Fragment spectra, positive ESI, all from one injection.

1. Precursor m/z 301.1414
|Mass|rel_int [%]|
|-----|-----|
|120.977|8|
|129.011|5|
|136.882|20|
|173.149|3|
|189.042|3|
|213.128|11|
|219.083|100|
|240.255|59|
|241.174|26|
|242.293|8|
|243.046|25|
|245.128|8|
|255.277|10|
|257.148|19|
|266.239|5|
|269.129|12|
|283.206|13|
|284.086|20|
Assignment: The ion is C16H22NaO4+. Another ion of the same compound would help confirm this. Some main peaks are unassigned, so the spectrum may be mixed. RT = 164 s

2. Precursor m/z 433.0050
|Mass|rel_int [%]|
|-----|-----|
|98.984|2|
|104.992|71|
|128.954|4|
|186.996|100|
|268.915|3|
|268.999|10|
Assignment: Reads as salt cluster ion (C10H15O10Na6+). Estimated probability 0.87. RT = 171 s

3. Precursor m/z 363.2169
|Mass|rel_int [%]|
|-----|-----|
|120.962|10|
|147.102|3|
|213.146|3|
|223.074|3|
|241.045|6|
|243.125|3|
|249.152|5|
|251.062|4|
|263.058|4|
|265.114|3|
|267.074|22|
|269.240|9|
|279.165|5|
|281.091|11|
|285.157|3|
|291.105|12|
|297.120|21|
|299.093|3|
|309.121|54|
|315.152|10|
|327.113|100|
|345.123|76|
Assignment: The ion is C21H31O5+. This scan alone may not settle the call. Some main peaks are unassigned, so the spectrum may be mixed. RT = 180 s

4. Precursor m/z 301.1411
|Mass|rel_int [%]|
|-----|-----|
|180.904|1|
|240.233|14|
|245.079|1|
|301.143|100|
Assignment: Ion formula probably C16H22NaO4+. RT = 184 s

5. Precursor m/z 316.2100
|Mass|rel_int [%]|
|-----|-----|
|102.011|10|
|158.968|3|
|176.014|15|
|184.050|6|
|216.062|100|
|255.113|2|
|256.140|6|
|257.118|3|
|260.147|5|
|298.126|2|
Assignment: The ion is C16H30NO5+. This scan alone may not settle the call. Some main peaks are unassigned, so the spectrum may be mixed. RT = 187 s

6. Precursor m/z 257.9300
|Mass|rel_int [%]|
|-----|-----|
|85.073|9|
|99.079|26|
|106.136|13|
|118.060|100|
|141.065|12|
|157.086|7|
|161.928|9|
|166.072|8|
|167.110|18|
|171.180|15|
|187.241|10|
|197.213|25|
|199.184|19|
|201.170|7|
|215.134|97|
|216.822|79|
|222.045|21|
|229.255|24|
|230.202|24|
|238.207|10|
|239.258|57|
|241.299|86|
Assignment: Unknown. RT = 214 s

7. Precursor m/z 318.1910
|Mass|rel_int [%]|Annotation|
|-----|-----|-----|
|113.060|100|C6H9O2+|
|148.810|10||
|163.980|12||
|257.231|26||
Assignment: Likely formula C15H24O6 ([M+NH4]+, ion C15H28NO6+). This scan alone may not settle the call. Estimated probability 0.87. RT = 227 s

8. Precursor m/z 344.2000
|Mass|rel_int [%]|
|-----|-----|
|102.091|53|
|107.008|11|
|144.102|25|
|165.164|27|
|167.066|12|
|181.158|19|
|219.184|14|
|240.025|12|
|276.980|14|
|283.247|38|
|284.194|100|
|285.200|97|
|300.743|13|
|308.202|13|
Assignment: Small ions: 165.164 C12H21+, 144.102 C7H14NO2+, 102.091 C5H12NO+. RT = 231 s

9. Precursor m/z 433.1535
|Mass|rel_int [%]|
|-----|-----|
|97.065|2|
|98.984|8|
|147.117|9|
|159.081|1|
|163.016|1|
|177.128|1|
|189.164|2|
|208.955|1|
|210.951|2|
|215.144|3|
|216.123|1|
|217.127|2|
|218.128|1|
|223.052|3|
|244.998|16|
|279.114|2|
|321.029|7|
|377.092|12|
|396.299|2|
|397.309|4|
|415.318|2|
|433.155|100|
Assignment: Mass differences fit C4H8 to 377.092. Small ions: 147.117 C11H15+, 97.065 C6H9O+. RT = 241 s

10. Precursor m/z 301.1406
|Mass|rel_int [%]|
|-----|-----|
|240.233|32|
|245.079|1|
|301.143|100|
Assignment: The ion is C16H22NaO4+. Another ion of the same compound would help confirm this. RT = 245 s

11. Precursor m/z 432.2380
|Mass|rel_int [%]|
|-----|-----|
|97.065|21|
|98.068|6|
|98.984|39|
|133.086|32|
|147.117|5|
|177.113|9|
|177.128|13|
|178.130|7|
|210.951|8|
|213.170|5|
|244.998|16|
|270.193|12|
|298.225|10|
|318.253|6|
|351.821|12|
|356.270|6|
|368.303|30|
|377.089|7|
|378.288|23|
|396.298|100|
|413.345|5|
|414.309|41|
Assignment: Small ions: 147.117 C11H15+, 133.086 C6H13O3+, 97.065 C6H9O+. Possible markers: 133.086 (polyethylene glycol unit). RT = 248 s

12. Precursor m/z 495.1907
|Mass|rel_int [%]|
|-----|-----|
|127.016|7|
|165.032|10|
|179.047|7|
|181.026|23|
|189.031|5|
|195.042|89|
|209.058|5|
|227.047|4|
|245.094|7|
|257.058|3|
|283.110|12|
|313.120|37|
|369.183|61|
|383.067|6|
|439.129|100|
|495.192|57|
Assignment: Candidate ion formulas, none certain: C21H37O9P2+, score 0.79. Top candidate: [M+H]+ of C21H36O9P2. Under C21H37O9P2+: fragments: 439.129 C17H29O9P2+, 383.067 C13H21O9P2+, 369.183 C19H30O5P+, 313.120 C15H22O5P+, 283.110 C14H20O4P+, 245.094 C11H18O4P+, 227.047 C10H12O4P+, 209.058 C7H14O5P+, 195.042 C6H12O5P+, 189.031 C7H10O4P+, 181.026 C5H10O5P+, 179.047 C6H12O4P+, 165.032 C5H10O4P+, 127.016 C2H8O4P+. Mass differences fit C4H8 to 439.129. RT = 270 s

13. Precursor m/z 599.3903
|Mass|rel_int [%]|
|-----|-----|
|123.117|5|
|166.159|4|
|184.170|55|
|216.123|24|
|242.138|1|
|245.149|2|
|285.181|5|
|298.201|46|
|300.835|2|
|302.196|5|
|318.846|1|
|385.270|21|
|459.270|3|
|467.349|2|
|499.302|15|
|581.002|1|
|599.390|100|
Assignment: Candidate ion formulas, none certain: C31H55N2O9+, score 0.18. Small ions: 166.159 C11H20N+, 123.117 C9H15+. RT = 279 s

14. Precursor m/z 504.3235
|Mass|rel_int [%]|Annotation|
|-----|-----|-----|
|319.109|7|C17H20O4P+|
|343.132|3||
|375.172|100|C21H28O4P+|
|431.235|67|C25H36O4P+ (loss of C4H11N)|
|487.297|20|C29H44O4P+ (loss of NH3)|
Assignment: Ion formula probably C29H47NO4P+. Estimated probability 0.59. RT = 307 s.
Possible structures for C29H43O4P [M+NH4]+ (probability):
  CC(C)(C)c1cc2c(c(C(C)(C)C)c1)OP(=O)(O)Oc1c(cc(C(C)(C)C)cc1C(C)(C)C)C2 0.47
  none of these 0.53

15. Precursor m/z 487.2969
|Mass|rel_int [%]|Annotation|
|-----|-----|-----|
|319.110|17|C17H20O4P+|
|375.172|100|C21H28O4P+|
|431.234|15|C25H36O4P+ (loss of C4H8)|
Assignment: Tentatively CC(C)(C)c1cc2c(c(C(C)(C)C)c1)OP(=O)(O)Oc1c(cc(C(C)(C)C)cc1C(C)(C)C)C2 (C29H43O4P, [M+H]+). Class: Organic phosphoric acids and derivatives. Estimated probability 0.54. RT = 309 s.
Possible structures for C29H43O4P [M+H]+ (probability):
  CC(C)(C)c1cc2c(c(C(C)(C)C)c1)OP(=O)(O)Oc1c(cc(C(C)(C)C)cc1C(C)(C)C)C2 0.54
  CC(C)(C)c1ccc2c(C(C)(C)C)c1Cc1c(C(C)(C)C)ccc(c1C(C)(C)C)OP(=O)(O)O2 0.04
  COP1(=O)Oc2c(cc(C(C)(C)C)cc2C(C)(C)C)-c2cc(C(C)(C)C)cc(C(C)(C)C)c2O1 0.04
  CC(C)(C)c1cc2c(c(C(C)(C)C)c1)Cc1c(cc(C(C)(C)C)cc1C(C)(C)C)OP(=O)(O)O2 0.04
  none of these 0.34

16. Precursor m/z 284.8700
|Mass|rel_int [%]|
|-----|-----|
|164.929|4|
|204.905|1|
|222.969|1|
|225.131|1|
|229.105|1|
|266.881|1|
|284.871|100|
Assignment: Likely inorganic or metal-containing ion. Estimated probability 0.80. RT = 313 s

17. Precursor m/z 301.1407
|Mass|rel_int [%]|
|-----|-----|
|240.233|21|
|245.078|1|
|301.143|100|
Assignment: Ion formula probably C16H22NaO4+. Another ion of the same compound would help confirm this. RT = 318 s

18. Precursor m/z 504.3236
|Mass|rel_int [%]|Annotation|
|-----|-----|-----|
|319.110|6|C17H20O4P+|
|375.172|100|C21H28O4P+|
|431.235|68|C25H36O4P+ (loss of C4H11N)|
|487.297|19|C29H44O4P+ (loss of NH3)|
Assignment: Ion formula probably C29H47NO4P+. Estimated probability 0.59. RT = 319 s.
Possible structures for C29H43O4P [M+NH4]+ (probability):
  CC(C)(C)c1cc2c(c(C(C)(C)C)c1)OP(=O)(O)Oc1c(cc(C(C)(C)C)cc1C(C)(C)C)C2 0.47
  none of these 0.53

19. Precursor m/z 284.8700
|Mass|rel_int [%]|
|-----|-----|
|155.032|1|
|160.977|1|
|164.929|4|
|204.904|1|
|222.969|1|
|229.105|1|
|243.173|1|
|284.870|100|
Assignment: Likely inorganic or metal-containing ion. Estimated probability 0.65. RT = 325 s

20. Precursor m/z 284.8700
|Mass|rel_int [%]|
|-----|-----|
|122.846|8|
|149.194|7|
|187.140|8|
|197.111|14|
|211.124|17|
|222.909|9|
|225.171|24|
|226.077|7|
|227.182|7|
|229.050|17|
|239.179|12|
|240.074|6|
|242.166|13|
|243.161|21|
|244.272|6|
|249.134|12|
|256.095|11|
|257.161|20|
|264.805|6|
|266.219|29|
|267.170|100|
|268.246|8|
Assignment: Likely inorganic or metal-containing ion. This scan alone may not settle the call. Estimated probability 0.78. RT = 326 s

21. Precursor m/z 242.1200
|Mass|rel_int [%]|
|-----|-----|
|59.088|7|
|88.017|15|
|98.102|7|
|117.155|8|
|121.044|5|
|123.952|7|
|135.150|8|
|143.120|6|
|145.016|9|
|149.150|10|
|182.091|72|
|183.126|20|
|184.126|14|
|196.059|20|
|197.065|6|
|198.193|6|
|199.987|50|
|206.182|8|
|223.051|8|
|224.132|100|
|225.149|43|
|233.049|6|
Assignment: Ion formula probably C12H20NO2S+. This scan alone may not settle the call. Some main peaks are unassigned, so the spectrum may be mixed. RT = 328 s

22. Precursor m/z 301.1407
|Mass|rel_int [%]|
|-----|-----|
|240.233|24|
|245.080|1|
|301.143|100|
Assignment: The ion is C16H22NaO4+. Another ion of the same compound would help confirm this. RT = 332 s

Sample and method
Species: Homo sapiens
Instrument: LTQ Velos ETD
Method: LC-MS/MS lipidomics, positive mode
Material: blood plasma
Clinical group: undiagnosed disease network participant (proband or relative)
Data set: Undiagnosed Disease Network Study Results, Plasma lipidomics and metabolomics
